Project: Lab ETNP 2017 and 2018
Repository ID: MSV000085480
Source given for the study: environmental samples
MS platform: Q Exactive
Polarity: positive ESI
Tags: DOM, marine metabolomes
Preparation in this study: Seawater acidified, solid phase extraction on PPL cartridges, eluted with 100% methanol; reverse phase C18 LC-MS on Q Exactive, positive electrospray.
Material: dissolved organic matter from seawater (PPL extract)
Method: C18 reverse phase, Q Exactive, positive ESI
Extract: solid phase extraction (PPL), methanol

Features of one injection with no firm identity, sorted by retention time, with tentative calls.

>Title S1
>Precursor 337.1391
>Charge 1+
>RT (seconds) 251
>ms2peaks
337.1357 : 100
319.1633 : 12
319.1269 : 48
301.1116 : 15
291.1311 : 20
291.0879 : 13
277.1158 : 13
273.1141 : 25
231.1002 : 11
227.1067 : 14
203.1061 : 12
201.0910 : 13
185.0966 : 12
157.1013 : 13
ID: Formula: undetermined. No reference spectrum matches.

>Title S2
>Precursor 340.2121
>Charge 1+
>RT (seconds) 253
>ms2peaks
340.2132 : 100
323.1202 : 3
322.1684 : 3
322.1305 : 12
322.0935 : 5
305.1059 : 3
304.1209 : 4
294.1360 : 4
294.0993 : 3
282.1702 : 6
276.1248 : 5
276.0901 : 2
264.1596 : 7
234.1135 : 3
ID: Ion formula probably C18H30NO5+. This ion alone may not settle the call.

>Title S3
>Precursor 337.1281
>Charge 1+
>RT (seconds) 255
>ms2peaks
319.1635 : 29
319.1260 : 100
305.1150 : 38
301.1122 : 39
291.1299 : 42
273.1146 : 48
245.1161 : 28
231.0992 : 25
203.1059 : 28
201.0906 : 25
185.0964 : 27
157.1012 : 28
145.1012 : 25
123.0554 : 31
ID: Small ions: 157.1012 C12H13+, 145.1012 C11H13+, 123.0554 C6H7N2O+. Formula: undetermined. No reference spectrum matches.

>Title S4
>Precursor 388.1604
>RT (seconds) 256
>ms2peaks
371.2278 : 25
327.2015 : 3
283.1752 : 3
221.1385 : 3
177.1122 : 21 <C8H17O4+>
133.0859 : 69 <C6H13O3+>
89.0597 : 100 <C4H9O2+>
87.0442 : 4 <C4H7O2+>
ID: Ion C17H26NO9+, likely [M+NH4]+ of C17H22O9; structure open.

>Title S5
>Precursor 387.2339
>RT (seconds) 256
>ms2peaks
352.1089 : 2
351.1069 : 2
327.2018 : 81 <C14H31O8+ loss of CH4N2O>
305.1019 : 3
283.1749 : 5 <C12H27O7+ loss of C3H8N2O2>
239.1494 : 4 <C10H23O6+ loss of C5H12N2O3>
221.1385 : 3
189.0909 : 2
177.1124 : 21 <C8H17O4+>
133.0860 : 77 <C6H13O3+>
107.0704 : 2
89.0598 : 100 <C4H9O2+>
88.0395 : 28 <C3H6NO2+>
87.0442 : 3
ID: Ion C15H35N2O9+, likely [M+NH4]+ of C15H31NO9; structure open.
Structure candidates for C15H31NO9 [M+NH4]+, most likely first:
- 0.20 NC(=O)OCCOCCOCCOCCOCCOCCOCCO (in silico)
- 0.80 something else

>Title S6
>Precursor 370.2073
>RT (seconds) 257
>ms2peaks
353.1244 : 26
352.1425 : 28
352.1017 : 21
335.1139 : 30
334.1306 : 20
327.2013 : 28 <C14H31O8+ loss of HNCO>
317.1028 : 13
307.1188 : 13
306.1004 : 15
289.1082 : 14
177.1124 : 15 <C8H17O4+ loss of C7H15NO5>
133.0860 : 70 <C6H13O3+>
89.0598 : 100 <C4H9O2+>
88.0394 : 33 <C3H6NO2+>
ID: Ion C15H32NO9+, likely [M+H]+ of C15H31NO9; structure open.
Structure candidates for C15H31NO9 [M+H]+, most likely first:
- 0.17 NC(=O)OCCOCCOCCOCCOCCOCCOCCO (in silico)
- 0.03 O=C(O)NCCOCCOCCOCCOCCOCCOCCO
- 0.80 something else

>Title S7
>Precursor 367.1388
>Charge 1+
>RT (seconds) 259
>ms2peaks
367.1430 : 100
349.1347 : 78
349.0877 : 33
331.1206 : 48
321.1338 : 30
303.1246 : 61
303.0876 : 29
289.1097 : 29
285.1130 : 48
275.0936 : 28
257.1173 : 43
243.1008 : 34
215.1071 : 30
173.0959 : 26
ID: Losses from the precursor: CH2O2 to 321.1338. Formula: undetermined. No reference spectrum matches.

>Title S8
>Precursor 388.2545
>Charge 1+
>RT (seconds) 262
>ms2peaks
371.2277 : 20 <C16H35O9+ loss of NH3>
371.1324 : 5
353.1237 : 18
335.1133 : 17
325.1287 : 9
317.1021 : 6
307.1179 : 13
289.1073 : 10
271.0966 : 7
261.1127 : 8
177.1124 : 22 <C8H17O4+>
133.0860 : 76 <C6H13O3+>
89.0599 : 100 <C4H9O2+>
87.0441 : 6 <C4H7O2+>
ID: Likely Octaethylene glycol, OCCOCCOCCOCCOCCOCCOCCOCCO (C16H34O9, [M+NH4]+).
Structure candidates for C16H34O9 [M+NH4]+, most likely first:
- 0.83 Octaethylene glycol, OCCOCCOCCOCCOCCOCCOCCOCCO
- 0.17 something else

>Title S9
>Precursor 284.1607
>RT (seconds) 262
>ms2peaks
284.1611 : 100 <C13H22N3O4+ (precursor)>
267.1806 : 16
266.1500 : 28 <C13H20N3O3+ loss of H2O>
266.1031 : 9
248.1423 : 6
238.1077 : 7 <C12H16NO4+ loss of CH6N2>
224.1657 : 4
220.0993 : 4
197.1282 : 6 <C10H17N2O2+ loss of C3H5NO2>
170.0926 : 7 <C7H12N3O2+ loss of C6H10O2>
147.1018 : 8 <C7H15O3+ loss of C6H7N3O>
133.0860 : 11 <C6H13O3+ loss of C7H9N3O>
103.0754 : 10 <C5H11O2+ loss of C8H11N3O2>
89.0599 : 39 <C4H9O2+ loss of C9H13N3O2>
ID: Ion formula probably C13H22N3O4+.

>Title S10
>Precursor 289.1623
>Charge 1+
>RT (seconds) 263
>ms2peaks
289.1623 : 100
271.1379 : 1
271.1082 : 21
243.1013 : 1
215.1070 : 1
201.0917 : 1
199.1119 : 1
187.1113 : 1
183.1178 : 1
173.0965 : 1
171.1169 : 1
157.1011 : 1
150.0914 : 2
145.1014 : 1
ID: Composition C12H26NaO6+; not identified further. This ion alone may not settle the call.

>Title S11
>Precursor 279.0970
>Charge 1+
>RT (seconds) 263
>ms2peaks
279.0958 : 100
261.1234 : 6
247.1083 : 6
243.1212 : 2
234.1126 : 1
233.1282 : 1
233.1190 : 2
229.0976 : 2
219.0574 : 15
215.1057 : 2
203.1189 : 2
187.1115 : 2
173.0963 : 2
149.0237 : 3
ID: Probably not a sample metabolite as such: calcium adduct ion, CaC13H21NOS+.

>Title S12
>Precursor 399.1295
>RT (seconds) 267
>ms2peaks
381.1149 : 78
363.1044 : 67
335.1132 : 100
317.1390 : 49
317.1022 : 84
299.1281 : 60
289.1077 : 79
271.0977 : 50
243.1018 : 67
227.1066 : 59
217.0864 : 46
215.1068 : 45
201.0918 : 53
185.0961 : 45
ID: Probably not a sample metabolite as such: calcium adduct ion, CaC15H28O8Na+.

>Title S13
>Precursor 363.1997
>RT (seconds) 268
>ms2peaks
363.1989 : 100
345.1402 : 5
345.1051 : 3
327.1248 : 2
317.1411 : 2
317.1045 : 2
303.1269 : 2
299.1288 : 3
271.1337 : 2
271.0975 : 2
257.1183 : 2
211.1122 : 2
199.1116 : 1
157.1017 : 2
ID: Composition C15H32NaO8+; not identified further. This ion alone may not settle the call.

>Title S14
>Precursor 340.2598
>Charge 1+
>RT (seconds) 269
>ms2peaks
340.2593 : 84 <C18H34N3O3+ (precursor)>
322.2494 : 100 <C18H32N3O2+ loss of H2O>
322.1291 : 6
294.1348 : 2
276.1241 : 2
227.1758 : 24 <C12H23N2O2+ loss of C6H11NO>
226.1914 : 7 <C12H24N3O+ loss of C6H10O2>
209.1651 : 53 <C12H21N2O+ loss of C6H13NO2>
114.0915 : 25 <C6H12NO+>
113.1074 : 13 <C6H13N2+>
96.0808 : 25 <C6H10N+>
ID: [M+H]+ of C18H33N3O3; best candidate, uncertain: O=C1CCCCCNC(=O)CCCCCNC(=O)CCCCCN1. Class: Lactams.
Structure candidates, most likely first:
- 0.69 O=C1CCCCCNC(=O)CCCCCNC(=O)CCCCCN1 as [M+H]+
- 0.03 6-[6-(6-aminohexanoylamino)hexanoylamino]hexanoic acid, NCCCCCC(=O)NCCCCCC(=O)NCCCCCC(=O)O as [M+H-H2O]+
- 0.28 something else

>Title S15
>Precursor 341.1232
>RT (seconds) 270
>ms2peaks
341.1234 : 21 <C16H21O8+ (precursor)>
323.2526 : 100
323.1150 : 29
305.1028 : 20 <C16H17O6+ loss of 2 H2O>
295.1157 : 15
277.1072 : 24 <C15H17O5+ loss of CH2O2 + H2O>
259.0963 : 24 <C15H15O4+ loss of CH6O4>
231.1019 : 22 <C14H15O3+ loss of C2H6O5>
217.0868 : 15 <C13H13O3+ loss of C3H8O5>
210.1688 : 36
209.1653 : 16
189.0911 : 16 <C12H13O2+ loss of C4H8O6>
133.0860 : 30 <C6H13O3+>
89.0599 : 52 <C4H9O2+>
ID: Ion formula probably C16H21O8+.

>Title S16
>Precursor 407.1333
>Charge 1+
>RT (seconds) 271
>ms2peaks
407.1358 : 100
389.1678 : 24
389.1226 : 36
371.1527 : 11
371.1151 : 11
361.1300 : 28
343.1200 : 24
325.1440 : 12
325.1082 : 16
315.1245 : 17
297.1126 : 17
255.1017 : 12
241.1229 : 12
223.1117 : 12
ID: Probably not a sample metabolite as such: calcium adduct ion, CaC18H27N2O4S+.

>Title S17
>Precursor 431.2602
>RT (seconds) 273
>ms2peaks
371.2281 : 64 <C16H35O9+ loss of CH4N2O>
328.2055 : 7
327.2017 : 6 <C14H31O8+ loss of C3H8N2O2>
283.1750 : 4 <C12H27O7+ loss of C5H12N2O3>
239.1489 : 3
221.1386 : 4
177.1123 : 27 <C8H17O4+>
133.0861 : 81 <C6H13O3+>
107.0704 : 3
89.0598 : 100 <C4H9O2+>
88.0395 : 20 <C3H6NO2+>
87.0441 : 4 <C4H7O2+>
ID: Ion C17H39N2O10+, likely [M+NH4]+ of C17H35NO10; structure open.
Structure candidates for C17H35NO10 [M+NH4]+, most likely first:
- 0.22 NC(=O)OCCOCCOCCOCCOCCOCCOCCOCCO (in silico)
- 0.78 something else

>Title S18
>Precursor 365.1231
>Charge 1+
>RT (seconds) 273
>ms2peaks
365.1255 : 100 <C18H21O8+ (precursor)>
347.1572 : 32
347.1171 : 47
333.1451 : 20
329.1406 : 16
329.1035 : 17 <C18H17O6+ loss of 2 H2O>
319.1201 : 36
301.1458 : 19
301.1094 : 35
283.1340 : 15
273.1135 : 22 <C16H17O4+ loss of C2H4O4>
255.1017 : 16 <C16H15O3+ loss of C2H6O5>
227.1065 : 16 <C15H15O2+ loss of C3H6O6>
213.0910 : 15 <C14H13O2+ loss of C4H8O6>
ID: Ion formula probably C18H21O8+.

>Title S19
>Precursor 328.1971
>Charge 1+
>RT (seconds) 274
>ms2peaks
311.1708 : 14 <C13H27O8+ loss of NH3>
311.1127 : 8
310.1293 : 10
293.1021 : 9
292.1204 : 4
265.1063 : 6
264.1248 : 4
247.0954 : 4
177.1124 : 7 <C8H17O4+ loss of C5H13NO4>
161.0810 : 8 <C7H13O4+ loss of C6H17NO4>
133.0860 : 19 <C6H13O3+ loss of C7H17NO5>
117.0547 : 100 <C5H9O3+>
103.0752 : 5 <C5H11O2+>
89.0599 : 29 <C4H9O2+>
ID: [M+NH4]+ of C13H26O8; a weak lead is COC(=O)COCCOCCOCCOCCOCCO or something close to it.
Structure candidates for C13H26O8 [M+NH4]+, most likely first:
- 0.24 COC(=O)COCCOCCOCCOCCOCCO
- 0.76 something else

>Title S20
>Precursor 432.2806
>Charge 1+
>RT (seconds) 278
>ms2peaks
415.2540 : 18 <C18H39O10+ loss of NH3>
397.1588 : 10
397.1131 : 12
379.1420 : 15
379.0977 : 9
361.1312 : 10
351.1432 : 11
351.1061 : 13
333.1339 : 12
333.0981 : 7
287.1279 : 8
177.1121 : 22 <C8H17O4+>
133.0861 : 68 <C6H13O3+>
89.0599 : 100 <C4H9O2+>
ID: Ion formula probably C18H42NO10+.

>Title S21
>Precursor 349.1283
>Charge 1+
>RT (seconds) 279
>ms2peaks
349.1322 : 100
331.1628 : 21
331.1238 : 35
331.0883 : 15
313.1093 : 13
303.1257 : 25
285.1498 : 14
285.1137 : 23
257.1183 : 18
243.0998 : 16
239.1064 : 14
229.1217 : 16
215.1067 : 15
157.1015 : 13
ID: Small ions: 157.1015 C12H13+. Formula: undetermined. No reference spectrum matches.

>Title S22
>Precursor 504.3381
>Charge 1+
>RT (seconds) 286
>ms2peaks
504.3401 : 6 <C22H50NO11+ (precursor)>
486.1449 : 4
459.2807 : 21 <C20H43O11+ loss of C2H7N>
423.1253 : 5
335.1198 : 4
301.1080 : 3
285.9574 : 3
283.1746 : 5 <C12H27O7+>
221.1387 : 5 <C10H21O5+>
178.0864 : 4
177.1125 : 28 <C8H17O4+>
133.0860 : 86 <C6H13O3+>
89.0599 : 100 <C4H9O2+>
87.0442 : 10 <C4H7O2+>
ID: [M+NH4]+ of C22H46O11; best candidate, uncertain: CCOCCOCCOCCOCCOCCOCCOCCOCCOCCOCCO. Class: Organooxygen compounds.
Structure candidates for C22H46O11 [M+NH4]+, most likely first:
- 0.63 CCOCCOCCOCCOCCOCCOCCOCCOCCOCCOCCO
- 0.03 OCCOCCOCCOCCOCCCCOCCOCCOCCOCCOCCO
- 0.34 something else

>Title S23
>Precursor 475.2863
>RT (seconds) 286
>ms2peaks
415.2542 : 46 <C18H39O10+ loss of CH4N2O>
372.2315 : 10
371.2286 : 5 <C16H35O9+ loss of C3H8N2O2>
327.2027 : 3
283.1759 : 3
221.1391 : 4
177.1124 : 25 <C8H17O4+>
134.0893 : 3
133.0861 : 78 <C6H13O3+>
131.0704 : 2
107.0704 : 3
89.0599 : 100 <C4H9O2+>
88.0395 : 18 <C3H6NO2+>
87.0443 : 6 <C4H7O2+>
ID: Likely NC(=O)OCCOCCOCCOCCOCCOCCOCCOCCOCCO (C19H39NO11, [M+NH4]+).
Structure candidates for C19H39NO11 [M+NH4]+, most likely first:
- 0.73 NC(=O)OCCOCCOCCOCCOCCOCCOCCOCCOCCO
- 0.27 something else

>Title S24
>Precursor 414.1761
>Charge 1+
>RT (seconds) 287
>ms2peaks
414.1808 : 41 <C19H28NO9+ (precursor)>
397.1546 : 46
379.1415 : 100
379.0928 : 48
361.1286 : 83 <C19H21O7+ loss of 2 H2O + NH3>
351.1389 : 29
351.1085 : 34 <C17H19O8+ loss of C2H9NO>
343.1186 : 33 <C19H19O6+ loss of H9NO3>
333.1340 : 66 <C18H21O6+ loss of CH7NO3>
333.0975 : 43 <C17H17O7+ loss of C2H11NO2>
315.1232 : 45 <C18H19O5+ loss of CH9NO4>
305.1393 : 28 <C17H21O5+ loss of C2H7NO4>
287.1283 : 43 <C17H19O4+ loss of C2H9NO5>
273.1121 : 27 <C16H17O4+ loss of C3H11NO5>
ID: Ion C19H28NO9+, likely [M+NH4]+ of C19H24O9; structure open.

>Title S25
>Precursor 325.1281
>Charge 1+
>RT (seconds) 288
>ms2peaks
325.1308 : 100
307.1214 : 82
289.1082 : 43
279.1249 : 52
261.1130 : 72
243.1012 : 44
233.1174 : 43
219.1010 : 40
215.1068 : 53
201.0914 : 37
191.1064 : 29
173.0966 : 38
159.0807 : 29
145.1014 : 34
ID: Losses from the precursor: 2 H2O to 289.1082, CH2O2 + H2O to 261.1130. Small ions: 145.1014 C11H13+. Formula: undetermined. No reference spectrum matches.

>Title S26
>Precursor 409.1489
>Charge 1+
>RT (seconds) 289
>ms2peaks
409.1520 : 100 <C20H25O9+ (precursor)>
391.1417 : 62
373.1300 : 41 <C20H21O7+ loss of 2 H2O>
363.1458 : 27
355.1187 : 22 <C20H19O6+ loss of 3 H2O>
347.1490 : 21 <C19H23O6+ loss of CH2O3>
345.1343 : 46 <C19H21O6+ loss of CH2O2 + H2O>
327.1231 : 40 <C19H19O5+ loss of CH6O4>
299.1280 : 32 <C18H19O4+ loss of C2H6O5>
285.1125 : 22 <C17H17O4+ loss of C3H8O5>
271.1324 : 21 <C17H19O3+ loss of C3H6O6>
253.1236 : 23 <C17H17O2+ loss of C3H8O7>
227.1075 : 27 <C15H15O2+ loss of C5H10O7>
211.1118 : 20 <C15H15O+ loss of C5H10O8>
ID: Composition C20H25O9+; not identified further.

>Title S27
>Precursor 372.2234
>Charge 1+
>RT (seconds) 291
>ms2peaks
372.2203 : 21 <C15H34NO9+ (precursor)>
355.1977 : 9 <C15H31O9+ loss of NH3>
355.1425 : 5
337.1308 : 8
319.1199 : 6
309.0985 : 4
291.1247 : 7
273.1117 : 4
245.1178 : 3
177.1126 : 6 <C8H17O4+ loss of C7H17NO5>
161.0812 : 9 <C7H13O4+>
133.0860 : 25 <C6H13O3+>
117.0548 : 100 <C5H9O3+>
89.0599 : 30 <C4H9O2+>
ID: [M+NH4]+ of C15H30O9; a weak lead is COC(=O)COCCOCCOCCOCCOCCOCCO or something close to it. Class: Carboxylic acids and derivatives.
Structure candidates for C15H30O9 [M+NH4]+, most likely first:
- 0.17 COC(=O)COCCOCCOCCOCCOCCOCCO
- 0.04 O=C(O)CCOCCOCCOCCOCCOCCOCCO
- 0.79 something else

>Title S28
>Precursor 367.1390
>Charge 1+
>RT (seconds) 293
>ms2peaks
367.1401 : 100 <C18H23O8+ (precursor)>
349.1320 : 69
331.1194 : 43
321.1354 : 42
303.1235 : 61 <C17H19O5+ loss of CH2O2 + H2O>
285.1131 : 38 <C17H17O4+ loss of CH6O4>
275.1277 : 32 <C16H19O4+ loss of C2H4O4>
257.1178 : 41 <C16H17O3+ loss of C2H6O5>
243.1008 : 24
229.1225 : 32 <C15H17O2+ loss of C3H6O6>
215.1072 : 30 <C14H15O2+ loss of C4H8O6>
213.1281 : 25 <C15H17O+ loss of C3H6O7>
173.0962 : 25 <C12H13O+ loss of C6H10O7>
157.1013 : 24 <C12H13+>
ID: Ion C18H23O8+, likely [M+H]+ of C18H22O8; structure open.

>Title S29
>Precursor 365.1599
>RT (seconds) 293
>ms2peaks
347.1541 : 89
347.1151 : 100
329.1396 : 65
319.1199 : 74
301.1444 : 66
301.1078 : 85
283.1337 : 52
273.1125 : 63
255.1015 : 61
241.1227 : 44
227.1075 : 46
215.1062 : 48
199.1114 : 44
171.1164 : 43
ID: Probably not a sample metabolite as such: calcium adduct ion, CaC13H29N2O7+.
